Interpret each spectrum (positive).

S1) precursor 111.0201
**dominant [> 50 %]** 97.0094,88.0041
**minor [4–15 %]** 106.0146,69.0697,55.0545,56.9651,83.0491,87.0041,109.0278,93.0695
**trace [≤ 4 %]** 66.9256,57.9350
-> Tentative composition C4H8KO+. This ion alone may not settle the call. Some main peaks are unassigned, so the spectrum may be mixed. RT = 731 s

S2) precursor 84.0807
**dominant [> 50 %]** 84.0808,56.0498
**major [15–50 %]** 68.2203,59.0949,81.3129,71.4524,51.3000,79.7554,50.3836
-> Precursor loses C2H4 to 56.0498. Ion formula C5H10N+; adduct and structure open. This scan alone may not settle the call. RT = 731 s

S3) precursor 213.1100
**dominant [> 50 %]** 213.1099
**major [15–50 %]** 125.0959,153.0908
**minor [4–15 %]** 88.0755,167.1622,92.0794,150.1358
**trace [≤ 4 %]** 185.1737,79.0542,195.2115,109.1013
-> Low-mass fragments fit 125.0959 C8H13O+, 88.0755 C4H10NO+. RT = 732 s

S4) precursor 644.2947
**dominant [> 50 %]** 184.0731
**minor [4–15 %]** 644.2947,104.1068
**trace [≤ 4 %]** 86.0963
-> Low-mass fragments fit 104.1068 C5H14NO+. Ranked ion formulas (unconfirmed): C32H48NNaO9P+ (100% of fragment height). RT = 732 s

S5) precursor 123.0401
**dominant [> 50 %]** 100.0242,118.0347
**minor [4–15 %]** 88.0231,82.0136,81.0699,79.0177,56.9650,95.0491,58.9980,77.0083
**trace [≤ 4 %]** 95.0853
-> Probably not a sample metabolite as such: magnesium adduct ion, MgC4H7N2O+. RT = 733 s

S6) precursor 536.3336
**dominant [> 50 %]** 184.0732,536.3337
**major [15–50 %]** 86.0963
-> C26H51NO8P+; most likely C26H50NO8P as [M+H]+. No structure assigned. RT = 734 s

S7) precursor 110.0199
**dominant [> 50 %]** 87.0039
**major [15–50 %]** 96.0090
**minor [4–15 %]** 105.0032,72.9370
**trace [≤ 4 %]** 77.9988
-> Probably not a sample metabolite as such: magnesium adduct ion, MgC2H4N3O+. RT = 734 s

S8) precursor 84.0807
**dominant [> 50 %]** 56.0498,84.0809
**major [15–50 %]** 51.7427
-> Precursor loses C2H4 to 56.0498. C5H10N+; most likely C5H9N as [M+H]+. No structure assigned. This scan alone may not settle the call. RT = 738 s.
Possible structures for C5H9N [M+H]+ (probability): Pentanenitrile, CCCCC#N: 29% | 2-Methylbutyronitrile, CCC(C)C#N: 5% | 1-methyl-1-azaspiro[2.2]pentane, CN1CC12CC2: 3% | something else: 63%

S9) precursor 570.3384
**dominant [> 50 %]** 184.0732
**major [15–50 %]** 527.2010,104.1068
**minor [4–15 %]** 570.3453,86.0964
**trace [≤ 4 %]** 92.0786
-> A weak lead: LPC 18:1;O3, C26H52NO10P, [M+H]+. This scan alone may not settle the call. RT = 738 s

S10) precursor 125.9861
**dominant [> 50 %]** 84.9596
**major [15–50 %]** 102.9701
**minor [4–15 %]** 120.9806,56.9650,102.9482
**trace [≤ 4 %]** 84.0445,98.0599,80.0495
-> Probably not a sample metabolite as such: calcium adduct ion, CaC3H4NO2+. RT = 739 s

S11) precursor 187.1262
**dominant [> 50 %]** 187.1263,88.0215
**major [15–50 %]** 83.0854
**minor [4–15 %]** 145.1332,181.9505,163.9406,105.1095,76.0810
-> Likely 3-cyclohexyl-1,1-dimethylthiourea, CN(C)C(=S)NC1CCCCC1 (C9H18N2S, [M+H]+). RT = 739 s.
Possible structures for C9H18N2S [M+H]+ (probability): 3-cyclohexyl-1,1-dimethylthiourea, CN(C)C(=S)NC1CCCCC1: 74% | something else: 26%

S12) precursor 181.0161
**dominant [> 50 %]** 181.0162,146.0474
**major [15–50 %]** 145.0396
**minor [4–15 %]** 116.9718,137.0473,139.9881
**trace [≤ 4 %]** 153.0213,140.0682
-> Precursor loses HCl to 145.0396. Tentative composition C8H6ClN2O+. RT = 739 s.
Possible structures for C8H5ClN2O [M+H]+ (probability): 8-chloro-8H-1,7-naphthyridin-4-one, O=C1C=CN=C2C1=CC=NC2Cl: 7% | 6-chloro-6H-quinazolin-4-one, O=C1N=CN=C2C=CC(Cl)C=C12: 4% | something else: 89%

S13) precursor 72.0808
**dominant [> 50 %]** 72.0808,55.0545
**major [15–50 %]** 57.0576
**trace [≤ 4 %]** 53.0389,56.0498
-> Precursor loses NH3 to 55.0545. Ion formula C4H10N+; adduct and structure open. RT = 740 s

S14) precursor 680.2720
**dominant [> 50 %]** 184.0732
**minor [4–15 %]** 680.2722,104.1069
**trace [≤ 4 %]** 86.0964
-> Low-mass fragments fit 104.1069 C5H14NO+. Ranked ion formulas (unconfirmed): C27H47NNaO17+ (100% of fragment height). RT = 740 s

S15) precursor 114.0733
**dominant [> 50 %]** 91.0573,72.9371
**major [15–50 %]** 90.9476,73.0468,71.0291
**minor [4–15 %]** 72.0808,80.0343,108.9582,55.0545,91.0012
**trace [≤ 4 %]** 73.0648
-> Unknown. RT = 743 s

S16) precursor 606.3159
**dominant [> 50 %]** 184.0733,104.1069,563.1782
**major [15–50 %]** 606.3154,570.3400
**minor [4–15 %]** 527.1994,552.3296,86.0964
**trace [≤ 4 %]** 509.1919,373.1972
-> Precursor loses HCl to 570.3400. Low-mass fragments fit 104.1069 C5H14NO+, 86.0964 C5H12N+. Possible markers: 104.1069 (choline). RT = 743 s

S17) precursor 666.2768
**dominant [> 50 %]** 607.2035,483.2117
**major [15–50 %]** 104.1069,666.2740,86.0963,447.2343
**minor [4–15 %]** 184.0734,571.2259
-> Precursor loses C3H9N to 607.2035. Low-mass fragments fit 104.1069 C5H14NO+, 86.0963 C5H12N+. Possible markers: 104.1069 (choline). RT = 743 s

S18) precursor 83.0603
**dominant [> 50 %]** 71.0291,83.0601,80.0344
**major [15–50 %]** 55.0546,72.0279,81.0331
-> Tentative composition C4H7N2+. This scan alone may not settle the call. Some main peaks are unassigned, so the spectrum may be mixed. RT = 744 s

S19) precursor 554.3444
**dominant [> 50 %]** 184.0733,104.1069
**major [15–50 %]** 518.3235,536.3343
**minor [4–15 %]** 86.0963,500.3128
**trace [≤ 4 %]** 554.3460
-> Precursor loses H2O to 536.3343, 2 H2O to 518.3235. A weak lead: PC 18:0;O, C26H52NO9P, [M+H]+. RT = 744 s

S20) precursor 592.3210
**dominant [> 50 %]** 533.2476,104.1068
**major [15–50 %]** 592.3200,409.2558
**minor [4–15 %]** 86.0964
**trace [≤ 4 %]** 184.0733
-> Precursor loses C3H9N to 533.2476. A weak lead: LPC 18:1;O3, C26H52NO10P, [M+Na]+. This scan alone may not settle the call. RT = 745 s

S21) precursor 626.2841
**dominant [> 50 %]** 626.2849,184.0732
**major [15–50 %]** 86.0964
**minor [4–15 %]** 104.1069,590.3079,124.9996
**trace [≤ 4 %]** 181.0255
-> Precursor loses HCl to 590.3079. Low-mass fragments fit 104.1069 C5H14NO+, 86.0964 C5H12N+. Possible markers: 104.1069 (choline). RT = 746 s

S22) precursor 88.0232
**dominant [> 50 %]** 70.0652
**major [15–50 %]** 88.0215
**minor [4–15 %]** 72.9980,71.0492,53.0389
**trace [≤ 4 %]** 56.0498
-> Unassigned. RT = 748 s

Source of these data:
Source: Homo sapiens
Material: plasma
Method: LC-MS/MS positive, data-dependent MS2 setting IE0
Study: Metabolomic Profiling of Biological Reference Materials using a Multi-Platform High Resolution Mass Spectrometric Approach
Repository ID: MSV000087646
